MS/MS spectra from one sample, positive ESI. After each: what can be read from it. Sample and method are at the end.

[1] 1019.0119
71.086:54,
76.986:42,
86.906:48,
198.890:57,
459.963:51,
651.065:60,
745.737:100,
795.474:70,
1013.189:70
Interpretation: Tentative composition C66H132NO5+.

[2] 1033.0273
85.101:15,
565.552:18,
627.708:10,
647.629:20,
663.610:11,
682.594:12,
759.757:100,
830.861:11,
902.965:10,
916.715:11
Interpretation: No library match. No formula scored well.

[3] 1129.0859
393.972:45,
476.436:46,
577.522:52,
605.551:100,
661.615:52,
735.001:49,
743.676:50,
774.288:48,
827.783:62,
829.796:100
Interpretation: Ion formula C73H142NO6+; adduct and structure open.

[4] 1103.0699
83.970:36,
164.196:39,
335.177:34,
689.636:67,
691.659:61 = C45H87O4+,
717.662:56 = C46H87NO4+•,
801.756:60 = C52H99NO4+•,
829.794:100 = C55H105O4+
Interpretation: Tentative composition C71H140NO6+.

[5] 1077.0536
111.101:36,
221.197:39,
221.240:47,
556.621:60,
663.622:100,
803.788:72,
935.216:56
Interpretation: Tentative composition C69H138NO6+. Some main peaks are unassigned, so the spectrum may be mixed.

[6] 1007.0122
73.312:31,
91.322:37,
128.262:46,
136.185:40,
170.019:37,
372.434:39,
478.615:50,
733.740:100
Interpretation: Tentative composition C65H132NO5+.

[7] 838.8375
83.085:18 = C6H11+,
119.135:16,
323.275:20,
369.349:100 = C27H45+,
451.968:19,
565.552:22,
702.187:19,
738.709:19 = C50H92NO2+,
803.647:18
Interpretation: Tentatively CCCCCCCCCCCCCCCCCCCCCCCCCCCCCC(=O)OC1CCC2(C)C(=CCC3C2CCC2(C)C(C(C)CCCC(C)C)CCC32)C1 or a related isomer (C57H104O2, [M+NH4]+). Likely class: Steroids and steroid derivatives.
Candidates for C57H104O2 [M+NH4]+, with the chance of each: 0.65 CCCCCCCCCCCCCCCCCCCCCCCCCCCCCC(=O)OC1CCC2(C)C(=CCC3C2CCC2(C)C(C(C)CCCC(C)C)CCC32)C1; 0.35 none of these

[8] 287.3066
74.060:2 = C3H8NO+,
90.976:1,
129.927:1,
198.828:1,
226.252:2 = C15H32N+ loss of C2H7NO,
239.826:1,
266.945:1,
270.279:9 = C17H36NO+ loss of NH3,
287.305:100 = C17H39N2O+ precursor
Interpretation: Tentative composition C17H39N2O+.

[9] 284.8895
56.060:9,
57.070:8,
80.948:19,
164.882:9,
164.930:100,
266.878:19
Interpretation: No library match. No formula scored well. Mass differences fit H2O to 266.878.

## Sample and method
Organism or sample type: Homo sapiens
Instrument: Thermo Q Exactive Orbitrap
Genotype: THEM6 overexpression
Material: prostate cancer cells
Strain: CWR22res
Extract: butanol-methanol 1:1
Sample: condition: CWR22res_T6_OE; chromatography: Reversed phase; Acquity CSH C18 (100 x 2.1mm, 1.7um)
Study: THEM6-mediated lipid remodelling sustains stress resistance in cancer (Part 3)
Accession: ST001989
